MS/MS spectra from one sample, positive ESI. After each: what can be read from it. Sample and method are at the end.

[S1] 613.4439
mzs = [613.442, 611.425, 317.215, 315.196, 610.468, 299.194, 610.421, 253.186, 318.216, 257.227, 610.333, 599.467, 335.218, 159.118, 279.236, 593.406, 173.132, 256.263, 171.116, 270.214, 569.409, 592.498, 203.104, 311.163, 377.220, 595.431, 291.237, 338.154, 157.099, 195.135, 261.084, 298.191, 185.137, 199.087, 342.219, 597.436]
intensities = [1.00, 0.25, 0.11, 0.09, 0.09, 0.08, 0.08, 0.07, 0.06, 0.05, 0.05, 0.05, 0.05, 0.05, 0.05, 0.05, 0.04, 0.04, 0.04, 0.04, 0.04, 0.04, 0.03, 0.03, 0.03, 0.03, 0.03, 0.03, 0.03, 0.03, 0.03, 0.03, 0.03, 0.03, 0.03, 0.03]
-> Best ion formula, uncertain: C36H62NaO6+. It comes off at 10.6 min.

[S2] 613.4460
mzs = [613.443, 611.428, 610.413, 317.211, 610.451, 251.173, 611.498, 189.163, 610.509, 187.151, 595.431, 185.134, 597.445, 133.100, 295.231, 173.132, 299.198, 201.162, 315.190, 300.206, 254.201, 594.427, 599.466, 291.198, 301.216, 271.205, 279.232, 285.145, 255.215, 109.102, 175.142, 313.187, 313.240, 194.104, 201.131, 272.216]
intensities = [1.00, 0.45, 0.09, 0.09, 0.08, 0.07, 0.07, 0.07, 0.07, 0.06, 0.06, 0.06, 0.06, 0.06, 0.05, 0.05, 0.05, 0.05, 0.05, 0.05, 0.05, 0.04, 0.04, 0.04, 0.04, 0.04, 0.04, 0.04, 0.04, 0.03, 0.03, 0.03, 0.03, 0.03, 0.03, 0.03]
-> Best ion formula, uncertain: C38H61O6+. It comes off at 10.7 min.

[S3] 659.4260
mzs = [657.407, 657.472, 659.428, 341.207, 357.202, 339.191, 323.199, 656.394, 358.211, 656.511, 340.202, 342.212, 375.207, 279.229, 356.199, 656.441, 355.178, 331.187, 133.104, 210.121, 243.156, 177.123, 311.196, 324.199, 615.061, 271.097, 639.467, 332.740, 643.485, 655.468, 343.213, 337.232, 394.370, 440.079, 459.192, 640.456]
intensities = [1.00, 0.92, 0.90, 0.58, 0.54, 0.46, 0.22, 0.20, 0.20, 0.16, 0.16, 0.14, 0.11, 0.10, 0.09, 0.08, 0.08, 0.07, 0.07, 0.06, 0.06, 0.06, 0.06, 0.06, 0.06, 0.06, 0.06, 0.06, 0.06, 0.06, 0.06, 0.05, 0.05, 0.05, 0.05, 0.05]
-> Best ion formula, uncertain: C40H60NaO6+. This scan alone may not settle the call. It comes off at 10.7 min.

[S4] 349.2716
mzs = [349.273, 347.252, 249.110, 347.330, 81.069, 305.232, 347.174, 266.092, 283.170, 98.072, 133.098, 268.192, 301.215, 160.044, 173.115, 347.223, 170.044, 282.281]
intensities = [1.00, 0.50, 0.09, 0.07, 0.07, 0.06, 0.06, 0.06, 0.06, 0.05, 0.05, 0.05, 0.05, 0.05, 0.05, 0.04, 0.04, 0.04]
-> Best ion formula, uncertain: C22H37O3+. This scan alone may not settle the call. It comes off at 10.6 min.

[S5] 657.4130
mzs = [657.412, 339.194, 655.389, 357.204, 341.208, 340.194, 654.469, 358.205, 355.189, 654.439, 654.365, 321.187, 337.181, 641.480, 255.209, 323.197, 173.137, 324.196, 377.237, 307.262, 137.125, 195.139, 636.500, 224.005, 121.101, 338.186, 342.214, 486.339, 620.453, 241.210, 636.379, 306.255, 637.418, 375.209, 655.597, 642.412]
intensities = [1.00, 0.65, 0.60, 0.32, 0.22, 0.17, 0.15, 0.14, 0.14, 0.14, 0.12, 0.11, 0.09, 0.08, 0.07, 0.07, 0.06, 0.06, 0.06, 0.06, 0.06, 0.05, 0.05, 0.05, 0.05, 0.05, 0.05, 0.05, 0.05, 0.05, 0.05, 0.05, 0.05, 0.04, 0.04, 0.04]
annotation = ["C40H58NaO6+ (precursor)", "", "", "C20H30NaO4+", "C20H30NaO3+", "", "", "", "", "", "", "", "C22H25O3+", "", "", "C20H28NaO2+", "", "", "", "", "", "C12H19O2+", "", "", "C9H13+", "", "", "", "", "", "", "", "", "", "", ""]
-> Best ion formula, uncertain: C40H58NaO6+. Estimated probability 0.60. It comes off at 10.6 min.

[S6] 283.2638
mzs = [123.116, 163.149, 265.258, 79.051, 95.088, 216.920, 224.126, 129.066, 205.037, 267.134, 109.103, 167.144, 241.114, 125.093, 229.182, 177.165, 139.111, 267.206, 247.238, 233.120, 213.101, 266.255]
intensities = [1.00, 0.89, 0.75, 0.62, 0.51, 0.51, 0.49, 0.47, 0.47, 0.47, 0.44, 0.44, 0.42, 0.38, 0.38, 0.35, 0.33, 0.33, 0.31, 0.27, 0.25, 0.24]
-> Likely formula C18H34O2 ([M+H]+, ion C18H35O2+). Much of the strong signal is not assigned to this ion. It comes off at 10.6 min.

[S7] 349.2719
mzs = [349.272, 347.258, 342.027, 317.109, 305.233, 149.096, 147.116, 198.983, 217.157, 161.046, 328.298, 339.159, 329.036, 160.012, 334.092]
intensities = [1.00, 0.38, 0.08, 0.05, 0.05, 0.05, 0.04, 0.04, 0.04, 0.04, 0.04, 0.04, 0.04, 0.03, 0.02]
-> Best ion formula, uncertain: C22H37O3+. This scan alone may not settle the call. It comes off at 10.6 min.

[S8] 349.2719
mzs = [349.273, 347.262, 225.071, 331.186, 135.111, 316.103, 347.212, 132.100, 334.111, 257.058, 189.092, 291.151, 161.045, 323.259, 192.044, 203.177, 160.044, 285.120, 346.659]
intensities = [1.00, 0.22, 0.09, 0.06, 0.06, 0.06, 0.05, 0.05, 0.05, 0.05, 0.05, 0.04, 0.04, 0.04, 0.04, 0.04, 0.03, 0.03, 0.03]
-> Best ion formula, uncertain: C22H37O3+. This scan alone may not settle the call. It comes off at 10.6 min.

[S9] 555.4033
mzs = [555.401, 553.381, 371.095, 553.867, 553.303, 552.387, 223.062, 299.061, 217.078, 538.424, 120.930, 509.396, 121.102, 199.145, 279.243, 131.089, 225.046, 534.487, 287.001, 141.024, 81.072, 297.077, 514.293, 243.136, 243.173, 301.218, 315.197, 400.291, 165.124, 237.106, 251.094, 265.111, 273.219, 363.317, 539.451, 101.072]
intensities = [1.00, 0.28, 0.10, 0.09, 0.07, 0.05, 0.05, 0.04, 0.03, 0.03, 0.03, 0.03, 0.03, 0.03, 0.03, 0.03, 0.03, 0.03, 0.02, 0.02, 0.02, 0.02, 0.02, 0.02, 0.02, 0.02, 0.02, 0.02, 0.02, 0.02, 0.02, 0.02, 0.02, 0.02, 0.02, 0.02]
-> Best ion formula, uncertain: C35H55O5+. This scan alone may not settle the call. It comes off at 10.6 min.

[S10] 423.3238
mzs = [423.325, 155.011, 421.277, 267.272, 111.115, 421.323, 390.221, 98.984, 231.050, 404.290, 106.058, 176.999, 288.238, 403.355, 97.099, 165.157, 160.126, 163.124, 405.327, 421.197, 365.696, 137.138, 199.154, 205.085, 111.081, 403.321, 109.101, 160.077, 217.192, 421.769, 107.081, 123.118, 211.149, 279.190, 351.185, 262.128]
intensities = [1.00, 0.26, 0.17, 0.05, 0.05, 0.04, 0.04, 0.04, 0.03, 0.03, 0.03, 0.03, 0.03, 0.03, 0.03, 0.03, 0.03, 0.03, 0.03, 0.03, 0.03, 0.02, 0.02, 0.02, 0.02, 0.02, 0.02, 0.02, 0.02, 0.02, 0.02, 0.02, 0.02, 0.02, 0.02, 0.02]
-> Best ion formula, uncertain: C27H44NaO2+. Another ion of the same compound would help confirm this. It comes off at 10.5 min.

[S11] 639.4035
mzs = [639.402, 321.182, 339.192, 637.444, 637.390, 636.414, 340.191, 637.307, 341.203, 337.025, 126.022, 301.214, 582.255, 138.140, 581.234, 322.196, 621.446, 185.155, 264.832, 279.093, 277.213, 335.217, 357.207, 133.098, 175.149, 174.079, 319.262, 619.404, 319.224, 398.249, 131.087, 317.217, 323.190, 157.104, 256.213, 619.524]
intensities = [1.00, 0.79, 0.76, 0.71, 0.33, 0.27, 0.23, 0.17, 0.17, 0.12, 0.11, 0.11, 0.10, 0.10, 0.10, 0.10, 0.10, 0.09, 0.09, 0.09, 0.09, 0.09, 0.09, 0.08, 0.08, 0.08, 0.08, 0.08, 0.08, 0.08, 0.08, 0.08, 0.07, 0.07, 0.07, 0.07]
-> Formula: undetermined. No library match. It comes off at 10.6 min.

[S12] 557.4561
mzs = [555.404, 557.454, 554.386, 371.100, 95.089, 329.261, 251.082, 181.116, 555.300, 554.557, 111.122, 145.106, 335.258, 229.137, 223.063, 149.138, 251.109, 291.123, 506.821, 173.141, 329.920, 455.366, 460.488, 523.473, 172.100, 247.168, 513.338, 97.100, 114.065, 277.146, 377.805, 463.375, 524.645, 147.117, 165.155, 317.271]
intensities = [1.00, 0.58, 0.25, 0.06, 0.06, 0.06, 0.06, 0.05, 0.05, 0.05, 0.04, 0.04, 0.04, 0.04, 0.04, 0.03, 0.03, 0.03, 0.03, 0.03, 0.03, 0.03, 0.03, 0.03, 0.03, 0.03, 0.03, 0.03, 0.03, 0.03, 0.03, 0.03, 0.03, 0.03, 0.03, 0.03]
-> Best ion formula, uncertain: C36H61O4+. This scan alone may not settle the call. Much of the strong signal is not assigned to this ion. It comes off at 10.7 min.

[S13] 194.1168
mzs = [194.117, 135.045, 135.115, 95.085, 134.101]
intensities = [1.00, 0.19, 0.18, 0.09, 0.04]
annotation = ["C11H16NO2+ (precursor)", "C8H7O2+ loss of C3H9N", "", "C7H11+ loss of C4H5NO2", ""]
-> Best ion formula, uncertain: C11H16NO2+. Estimated probability 0.81. It comes off at 10.7 min.

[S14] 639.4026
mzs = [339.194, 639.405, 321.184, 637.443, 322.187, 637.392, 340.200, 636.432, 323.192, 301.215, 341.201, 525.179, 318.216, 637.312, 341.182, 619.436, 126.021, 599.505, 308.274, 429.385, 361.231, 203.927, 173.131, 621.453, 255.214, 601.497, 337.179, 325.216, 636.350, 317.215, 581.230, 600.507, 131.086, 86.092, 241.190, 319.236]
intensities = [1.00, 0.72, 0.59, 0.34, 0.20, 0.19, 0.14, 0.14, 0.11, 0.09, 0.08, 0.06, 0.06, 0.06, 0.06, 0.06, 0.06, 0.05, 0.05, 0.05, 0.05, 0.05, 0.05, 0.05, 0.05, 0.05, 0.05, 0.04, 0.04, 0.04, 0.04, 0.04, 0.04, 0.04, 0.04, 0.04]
annotation = ["", "C40H56NaO5+ (precursor)", "", "", "", "", "", "", "", "", "", "", "", "", "", "", "", "", "", "", "", "", "", "", "", "", "", "C22H29O2+", "", "", "", "", "C10H11+", "", "", ""]
-> Best ion formula, uncertain: C40H56NaO5+. Estimated probability 0.70. It comes off at 10.6 min.

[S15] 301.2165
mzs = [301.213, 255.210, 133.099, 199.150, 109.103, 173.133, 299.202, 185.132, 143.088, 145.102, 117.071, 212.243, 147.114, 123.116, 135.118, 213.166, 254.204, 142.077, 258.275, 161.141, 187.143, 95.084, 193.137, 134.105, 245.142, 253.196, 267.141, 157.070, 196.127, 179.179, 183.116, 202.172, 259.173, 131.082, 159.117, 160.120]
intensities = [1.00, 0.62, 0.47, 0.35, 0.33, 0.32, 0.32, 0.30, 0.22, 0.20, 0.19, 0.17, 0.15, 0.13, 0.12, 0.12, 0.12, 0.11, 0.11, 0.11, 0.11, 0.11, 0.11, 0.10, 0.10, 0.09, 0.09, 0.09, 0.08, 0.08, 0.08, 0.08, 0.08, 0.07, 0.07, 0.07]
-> Precursor loses CH2O2 to 255.210. Fragments with one fitting formula: 173.133 C13H17+, 159.117 C12H15+, 145.102 C11H13+. Formula: undetermined. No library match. It comes off at 10.6 min.

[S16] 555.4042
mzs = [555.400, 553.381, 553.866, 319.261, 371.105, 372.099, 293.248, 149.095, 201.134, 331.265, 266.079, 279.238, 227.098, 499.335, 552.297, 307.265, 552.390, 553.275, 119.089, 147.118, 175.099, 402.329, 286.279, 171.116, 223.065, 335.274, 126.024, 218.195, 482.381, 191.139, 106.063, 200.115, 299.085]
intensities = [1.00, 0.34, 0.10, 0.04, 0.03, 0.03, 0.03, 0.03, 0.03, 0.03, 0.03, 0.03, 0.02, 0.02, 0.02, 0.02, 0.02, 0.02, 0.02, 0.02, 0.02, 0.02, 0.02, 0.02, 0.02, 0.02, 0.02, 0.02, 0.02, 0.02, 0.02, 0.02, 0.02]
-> Fragments with one fitting formula: 171.116 C13H15+, 147.118 C11H15+. Formula: undetermined. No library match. It comes off at 10.7 min.

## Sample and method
Sample origin: Mus musculus
Acquired on: maXis
Preparation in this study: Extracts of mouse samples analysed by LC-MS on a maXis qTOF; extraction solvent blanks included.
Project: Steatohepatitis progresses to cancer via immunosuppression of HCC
Keywords: HCC, NAFLD, NASH
